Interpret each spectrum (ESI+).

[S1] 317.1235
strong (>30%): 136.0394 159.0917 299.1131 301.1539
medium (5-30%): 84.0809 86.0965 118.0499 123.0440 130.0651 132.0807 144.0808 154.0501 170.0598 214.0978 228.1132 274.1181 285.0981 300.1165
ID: Neutral losses: H2O to 299.1131, CH4O to 285.0981, HNCO to 274.1181. Formula candidates: C15H17N4O4+ (score 0.67, explains 88%). The first would be C15H16N4O4 as [M+H]+. Assuming C15H17N4O4+: peaks explained: 299.1131 C15H15N4O3+, 285.0981 C14H13N4O3+, 274.1181 C14H16N3O3+, 228.1132 C13H14N3O+, 214.0978 C12H12N3O+, 170.0598 C11H8NO+, 159.0917 C10H11N2+, 154.0501 C7H8NO3+, 144.0808 C10H10N+, 136.0394 C7H6NO2+, 132.0807 C9H10N+, 130.0651 C9H8N+, 123.0440 C7H7O2+, 118.0499 C4H8NO3+, 86.0965 C5H12N+, 84.0809 C5H10N+. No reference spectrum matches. RT = 2.5 min

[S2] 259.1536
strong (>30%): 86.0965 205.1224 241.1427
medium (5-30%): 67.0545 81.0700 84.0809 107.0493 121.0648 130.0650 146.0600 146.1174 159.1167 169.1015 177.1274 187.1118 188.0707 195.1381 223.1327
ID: Neutral losses: H2O to 241.1427, 2 H2O to 223.1327, 3 H2O to 205.1224, CH2O2 + H2O to 195.1381. By mass alone: 169.1015 C13H13+, 130.0650 C9H8N+, 86.0965 C5H12N+, 84.0809 C5H10N+, 81.0700 C6H9+, 67.0545 C5H7+. Commonly read as 86.0965 (leucine or isoleucine immonium), though other structures fit. Formula: undetermined. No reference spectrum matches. RT = 2.5 min

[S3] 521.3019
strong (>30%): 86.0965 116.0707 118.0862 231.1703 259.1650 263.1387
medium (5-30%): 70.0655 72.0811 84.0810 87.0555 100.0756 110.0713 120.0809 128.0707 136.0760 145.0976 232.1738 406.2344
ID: By mass alone: 136.0760 C8H10NO+, 120.0809 C8H10N+, 118.0862 C5H12NO2+, 116.0707 C5H10NO2+, 87.0555 C3H7N2O+, 86.0965 C5H12N+, 84.0810 C5H10N+, 72.0811 C4H10N+, 70.0655 C4H8N+. Commonly read as 120.0809 (phenylalanine immonium), 86.0965 (leucine or isoleucine immonium), 70.0655 (proline immonium), though other structures fit. Formula candidates: C28H45N2O5S+ (score 0.08, explains 96%). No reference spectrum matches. RT = 2.5 min

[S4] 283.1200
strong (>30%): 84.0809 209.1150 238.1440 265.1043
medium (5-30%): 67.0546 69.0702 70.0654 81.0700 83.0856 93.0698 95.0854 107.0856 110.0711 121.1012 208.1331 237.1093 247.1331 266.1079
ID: By mass alone: 107.0856 C8H11+, 95.0854 C7H11+, 93.0698 C7H9+, 84.0809 C5H10N+, 83.0856 C6H11+, 81.0700 C6H9+, 70.0654 C4H8N+, 69.0702 C5H9+, 67.0546 C5H7+. Commonly read as 84.0809 (lysine or pipecolate immonium), though other structures fit. Formula: undetermined. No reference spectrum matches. RT = 2.5 min

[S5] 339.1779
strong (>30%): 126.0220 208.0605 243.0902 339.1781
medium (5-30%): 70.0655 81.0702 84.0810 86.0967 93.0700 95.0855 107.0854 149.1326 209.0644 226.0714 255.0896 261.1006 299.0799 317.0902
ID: By mass alone: 149.1326 C11H17+, 107.0854 C8H11+, 95.0855 C7H11+, 93.0700 C7H9+, 86.0967 C5H12N+, 84.0810 C5H10N+, 81.0702 C6H9+, 70.0655 C4H8N+. Commonly read as 84.0810 (lysine or pipecolate immonium), though other structures fit. Formula candidates: C12H28N4O5P+ (score 0.25, explains 83%). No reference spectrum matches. RT = 2.6 min

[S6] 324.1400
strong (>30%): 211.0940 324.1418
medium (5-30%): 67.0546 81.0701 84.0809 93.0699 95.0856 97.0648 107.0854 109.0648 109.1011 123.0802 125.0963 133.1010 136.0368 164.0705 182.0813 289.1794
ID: By mass alone: 109.1011 C8H13+, 107.0854 C8H11+, 95.0856 C7H11+, 93.0699 C7H9+, 84.0809 C5H10N+, 81.0701 C6H9+, 67.0546 C5H7+. Formula: undetermined. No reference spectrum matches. RT = 2.6 min

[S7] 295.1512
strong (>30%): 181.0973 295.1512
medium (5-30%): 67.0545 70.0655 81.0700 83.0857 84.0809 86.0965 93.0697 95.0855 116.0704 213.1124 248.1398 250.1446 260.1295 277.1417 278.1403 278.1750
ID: Neutral losses: H2O to 277.1417. By mass alone: 116.0704 C5H10NO2+, 95.0855 C7H11+, 93.0697 C7H9+, 86.0965 C5H12N+, 84.0809 C5H10N+, 83.0857 C6H11+, 81.0700 C6H9+, 70.0655 C4H8N+, 67.0545 C5H7+. Commonly read as 86.0965 (leucine or isoleucine immonium), 84.0809 (lysine or pipecolate immonium), 70.0655 (proline immonium), though other structures fit. Formula: undetermined. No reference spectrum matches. RT = 2.7 min

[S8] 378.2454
strong (>30%): 72.0811 79.0544 [C6H7+] 81.0701 [C6H9+] 93.0699 [C7H9+] 95.0492 [C6H7O+] 95.0855 [C7H11+] 107.0854 [C8H11+] 109.0648 [C7H9O+] 109.1012 [C8H13+] 120.0807 125.0960 [C8H13O+] 135.0803 [C9H11O+] 153.0910 [C9H13O2+] 219.1502 289.1793 [C18H25O3+ loss of H11NO4] 307.1891 [C18H27O4+ loss of H9NO3]
medium (5-30%): 67.0546 [C5H7+] 97.0648 [C6H9O+]
ID: Tentative composition C18H36NO7+. RT = 2.7 min

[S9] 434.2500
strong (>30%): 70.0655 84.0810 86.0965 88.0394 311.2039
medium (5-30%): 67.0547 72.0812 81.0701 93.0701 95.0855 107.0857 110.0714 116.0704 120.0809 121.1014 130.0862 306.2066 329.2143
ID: By mass alone: 120.0809 C8H10N+, 116.0704 C5H10NO2+, 107.0857 C8H11+, 95.0855 C7H11+, 93.0701 C7H9+, 88.0394 C3H6NO2+, 86.0965 C5H12N+, 84.0810 C5H10N+, 81.0701 C6H9+, 72.0812 C4H10N+, 70.0655 C4H8N+, 67.0547 C5H7+. Commonly read as 120.0809 (phenylalanine immonium), 86.0965 (leucine or isoleucine immonium), 84.0810 (lysine or pipecolate immonium), though other structures fit. Formula: undetermined. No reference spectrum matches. RT = 2.7 min

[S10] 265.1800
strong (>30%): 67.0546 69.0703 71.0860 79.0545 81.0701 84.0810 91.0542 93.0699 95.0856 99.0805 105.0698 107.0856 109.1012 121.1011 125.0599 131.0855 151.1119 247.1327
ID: By mass alone: 131.0855 C10H11+, 109.1012 C8H13+, 107.0856 C8H11+, 105.0698 C8H9+, 95.0856 C7H11+, 93.0699 C7H9+, 91.0542 C7H7+, 84.0810 C5H10N+, 81.0701 C6H9+, 79.0545 C6H7+, 71.0860 C5H11+, 69.0703 C5H9+, 67.0546 C5H7+. Commonly read as 91.0542 (benzyl or tropylium), 84.0810 (lysine or pipecolate immonium), though other structures fit. Formula: undetermined. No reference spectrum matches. RT = 2.7 min

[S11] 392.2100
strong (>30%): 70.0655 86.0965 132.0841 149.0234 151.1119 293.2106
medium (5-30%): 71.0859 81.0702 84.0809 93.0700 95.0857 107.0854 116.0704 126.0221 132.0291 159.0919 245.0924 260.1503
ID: By mass alone: 159.0919 C10H11N2+, 116.0704 C5H10NO2+, 107.0854 C8H11+, 95.0857 C7H11+, 93.0700 C7H9+, 86.0965 C5H12N+, 84.0809 C5H10N+, 81.0702 C6H9+, 71.0859 C5H11+, 70.0655 C4H8N+. Commonly read as 159.0919 (tryptophan immonium), 86.0965 (leucine or isoleucine immonium), 84.0809 (lysine or pipecolate immonium), though other structures fit. Formula candidates: C18H34NO6S+ (score 0.34, explains 88%). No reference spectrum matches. RT = 2.7 min

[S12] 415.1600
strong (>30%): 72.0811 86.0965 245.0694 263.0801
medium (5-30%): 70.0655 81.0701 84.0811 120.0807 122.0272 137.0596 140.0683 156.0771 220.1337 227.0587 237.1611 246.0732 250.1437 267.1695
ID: By mass alone: 120.0807 C8H10N+, 86.0965 C5H12N+, 84.0811 C5H10N+, 81.0701 C6H9+, 72.0811 C4H10N+, 70.0655 C4H8N+. Commonly read as 86.0965 (leucine or isoleucine immonium), 84.0811 (lysine or pipecolate immonium), 70.0655 (proline immonium), though other structures fit. Formula candidates: C20H23N4O6+ (score 0.22, explains 93%). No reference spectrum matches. RT = 2.8 min

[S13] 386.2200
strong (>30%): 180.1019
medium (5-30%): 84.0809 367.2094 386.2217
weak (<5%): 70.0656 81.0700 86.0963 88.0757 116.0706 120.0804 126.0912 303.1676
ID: By mass alone: 84.0809 C5H10N+. Formula candidates: C18H33N3O4P+ (score 0.11, explains 87%). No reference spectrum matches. RT = 2.8 min

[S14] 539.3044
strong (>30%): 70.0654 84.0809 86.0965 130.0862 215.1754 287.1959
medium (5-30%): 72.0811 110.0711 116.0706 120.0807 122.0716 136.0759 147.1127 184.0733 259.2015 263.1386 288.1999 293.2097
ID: By mass alone: 147.1127 C6H15N2O2+, 120.0807 C8H10N+, 116.0706 C5H10NO2+, 86.0965 C5H12N+, 84.0809 C5H10N+, 72.0811 C4H10N+, 70.0654 C4H8N+. Commonly read as 84.0809 (lysine or pipecolate immonium), 70.0654 (proline immonium), though other structures fit. Formula: undetermined. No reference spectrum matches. RT = 2.8 min

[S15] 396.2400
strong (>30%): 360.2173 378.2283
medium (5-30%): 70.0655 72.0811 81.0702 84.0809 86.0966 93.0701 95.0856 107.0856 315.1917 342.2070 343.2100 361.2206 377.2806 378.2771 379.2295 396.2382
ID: Neutral losses: H2O to 378.2283, 3 H2O to 342.2070. Formula candidates: C21H34NO6+ (score 0.55, explains 72%). Assuming C21H34NO6+: peaks explained: 378.2283 C21H32NO5+, 360.2173 C21H30NO4+, 342.2070 C21H28NO3+, 107.0856 C8H11+, 95.0856 C7H11+, 93.0701 C7H9+, 86.0966 C5H12N+, 84.0809 C5H10N+, 81.0702 C6H9+, 72.0811 C4H10N+, 70.0655 C4H8N+. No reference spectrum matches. RT = 2.9 min

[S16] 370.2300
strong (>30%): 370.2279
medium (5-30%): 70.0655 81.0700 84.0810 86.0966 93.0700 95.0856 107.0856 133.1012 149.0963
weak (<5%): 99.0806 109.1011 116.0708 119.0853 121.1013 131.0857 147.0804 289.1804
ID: By mass alone: 131.0857 C10H11+, 119.0853 C9H11+, 116.0708 C5H10NO2+, 109.1011 C8H13+, 107.0856 C8H11+, 95.0856 C7H11+, 93.0700 C7H9+, 86.0966 C5H12N+, 84.0810 C5H10N+, 81.0700 C6H9+, 70.0655 C4H8N+. Commonly read as 86.0966 (leucine or isoleucine immonium), 84.0810 (lysine or pipecolate immonium), 70.0655 (proline immonium), though other structures fit. Formula: undetermined. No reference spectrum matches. RT = 2.9 min

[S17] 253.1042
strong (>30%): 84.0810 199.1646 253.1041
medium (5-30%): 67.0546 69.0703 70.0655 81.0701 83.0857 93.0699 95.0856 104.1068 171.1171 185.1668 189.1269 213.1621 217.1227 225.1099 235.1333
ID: Neutral losses: CO to 225.1099. By mass alone: 104.1068 C5H14NO+, 95.0856 C7H11+, 93.0699 C7H9+, 84.0810 C5H10N+, 83.0857 C6H11+, 81.0701 C6H9+, 69.0703 C5H9+, 67.0546 C5H7+. Commonly read as 104.1068 (choline), 84.0810 (lysine or pipecolate immonium), though other structures fit. Formula: undetermined. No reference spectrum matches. RT = 3.0 min

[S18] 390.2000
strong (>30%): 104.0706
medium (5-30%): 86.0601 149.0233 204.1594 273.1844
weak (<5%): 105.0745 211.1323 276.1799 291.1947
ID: By mass alone: 104.0706 C4H10NO2+, 86.0601 C4H8NO+. Formula: undetermined. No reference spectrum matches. RT = 3.1 min

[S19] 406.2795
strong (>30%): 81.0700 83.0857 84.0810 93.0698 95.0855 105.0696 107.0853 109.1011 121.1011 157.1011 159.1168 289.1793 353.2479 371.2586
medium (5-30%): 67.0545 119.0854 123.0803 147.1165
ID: By mass alone: 159.1168 C12H15+, 157.1011 C12H13+, 147.1165 C11H15+, 119.0854 C9H11+, 109.1011 C8H13+, 107.0853 C8H11+, 105.0696 C8H9+, 95.0855 C7H11+, 93.0698 C7H9+, 84.0810 C5H10N+, 83.0857 C6H11+, 81.0700 C6H9+, 67.0545 C5H7+. Commonly read as 84.0810 (lysine or pipecolate immonium), though other structures fit. Formula: undetermined. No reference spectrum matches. RT = 3.1 min

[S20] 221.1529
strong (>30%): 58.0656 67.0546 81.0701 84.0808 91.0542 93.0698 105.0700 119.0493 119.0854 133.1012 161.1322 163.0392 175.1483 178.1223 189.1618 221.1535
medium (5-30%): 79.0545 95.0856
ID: Neutral losses: CH2O2 to 175.1483, C2H4O2 to 161.1322. By mass alone: 161.1322 C12H17+, 119.0854 C9H11+, 105.0700 C8H9+, 95.0856 C7H11+, 93.0698 C7H9+, 91.0542 C7H7+, 84.0808 C5H10N+, 81.0701 C6H9+, 79.0545 C6H7+, 67.0546 C5H7+, 58.0656 C3H8N+. Commonly read as 91.0542 (benzyl or tropylium), 84.0808 (lysine or pipecolate immonium), though other structures fit. Formula: undetermined. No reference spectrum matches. RT = 3.1 min

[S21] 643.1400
strong (>30%): 333.0622
medium (5-30%): 70.0653 [C4H8N+] 72.0811 [C4H10N+] 86.0966 [C5H12N+] 120.0807 [C8H10N+] 334.0645 335.1365 463.2712
weak (<5%): 74.0602 84.0809 [C5H10N+] 110.0712 126.0220 [C2H8NO3S+] 338.2562 462.2662 464.2693 599.2818 600.2858
ID: [2M+Na]+ of C12H14N4O4S; best candidate, uncertain: Sulfadimethoxine, COc1cc(NS(=O)(=O)c2ccc(N)cc2)nc(OC)n1. Another ion of the same compound would help confirm this. RT = 3.1 min

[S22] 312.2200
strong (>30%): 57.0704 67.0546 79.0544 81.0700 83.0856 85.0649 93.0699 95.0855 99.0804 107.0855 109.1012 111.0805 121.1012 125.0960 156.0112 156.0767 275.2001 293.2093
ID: By mass alone: 109.1012 C8H13+, 107.0855 C8H11+, 95.0855 C7H11+, 93.0699 C7H9+, 83.0856 C6H11+, 81.0700 C6H9+, 79.0544 C6H7+, 67.0546 C5H7+, 57.0704 C4H9+. Formula: undetermined. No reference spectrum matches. RT = 3.2 min

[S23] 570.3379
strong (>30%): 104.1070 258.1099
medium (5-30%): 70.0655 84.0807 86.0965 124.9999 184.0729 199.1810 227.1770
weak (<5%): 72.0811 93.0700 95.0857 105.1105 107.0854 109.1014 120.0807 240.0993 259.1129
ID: By mass alone: 104.1070 C5H14NO+, 86.0965 C5H12N+, 84.0807 C5H10N+, 70.0655 C4H8N+. Commonly read as 104.1070 (choline), though other structures fit. Formula candidates: C31H49NNaO7+ (score 0.08, explains 92%). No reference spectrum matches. RT = 3.3 min

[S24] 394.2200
strong (>30%): 81.0701 [C6H9+] 95.0855 [C7H11+] 277.2159 [C18H29O2+] 295.2255 [C18H31O3+ loss of C3HNO3]
medium (5-30%): 67.0546 [C5H7+] 69.0703 [C5H9+] 71.0860 [C5H11+] 83.0857 [C6H11+] 93.0699 [C7H9+] 99.0805 [C6H11O+] 107.0855 [C8H11+] 109.1012 [C8H13+] 119.0856 [C9H11+] 121.1011 133.1013 135.1167 [C10H15+] 137.0960 [C9H13O+] 278.2183
ID: [M+NH4]+ of C21H28O6; best candidate, uncertain: Bisphenol A bis(2,3-dihydroxypropyl) ether, CC(C)(c1ccc(OCC(O)CO)cc1)c1ccc(OCC(O)CO)cc1. This scan alone may not settle the call. RT = 3.3 min.
Structure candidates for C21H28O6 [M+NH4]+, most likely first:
Bisphenol A bis(2,3-dihydroxypropyl) ether, CC(C)(c1ccc(OCC(O)CO)cc1)c1ccc(OCC(O)CO)cc1: 0.54
not listed: 0.46

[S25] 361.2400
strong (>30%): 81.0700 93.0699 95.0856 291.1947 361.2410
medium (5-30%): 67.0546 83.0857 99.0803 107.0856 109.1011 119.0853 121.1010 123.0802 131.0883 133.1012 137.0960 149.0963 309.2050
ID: By mass alone: 149.0963 C10H13O+, 119.0853 C9H11+, 109.1011 C8H13+, 107.0856 C8H11+, 95.0856 C7H11+, 93.0699 C7H9+, 83.0857 C6H11+, 81.0700 C6H9+, 67.0546 C5H7+. Formula: undetermined. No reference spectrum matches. RT = 3.3 min

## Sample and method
Sample origin: Mus musculus
MS platform: Q Exactive
Preparation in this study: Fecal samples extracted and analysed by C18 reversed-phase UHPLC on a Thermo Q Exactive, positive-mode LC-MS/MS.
Latitude and longitude as deposited: 42.06 N, 87.67 W
Method: C18 RP UHPLC, Q Exactive, positive mode
Time: before sleep disruption
Medium: regular chow diet
Strain: C57BL/6N
Material: feces
Treatment: sleep disruption
Data set: ONR MouseStudy
Tags: Sleep Disruption
Repository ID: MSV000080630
